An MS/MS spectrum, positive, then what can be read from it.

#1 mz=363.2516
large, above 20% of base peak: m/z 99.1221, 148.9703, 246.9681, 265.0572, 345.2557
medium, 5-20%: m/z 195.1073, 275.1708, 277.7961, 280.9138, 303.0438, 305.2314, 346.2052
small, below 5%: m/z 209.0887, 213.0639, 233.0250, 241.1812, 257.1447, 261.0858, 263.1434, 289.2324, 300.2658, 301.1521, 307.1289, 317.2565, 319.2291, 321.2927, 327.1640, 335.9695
Best ion formula, uncertain: C22H35O4+. A better scan would help confirm this. Some main peaks are unassigned, so the spectrum may be mixed. Eluted at 5329 s.

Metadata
Source: Mus musculus
Instrument: LTQ Orbitrap Velos
This injection: extract: MPLEx chloroform/methanol, lipid phase; time: 1 days; strain: C57BL/6J; method: LC-MS/MS lipidomics, positive mode, C18 150 mm; treatment: mock (PBS); material: brain cortex
Study: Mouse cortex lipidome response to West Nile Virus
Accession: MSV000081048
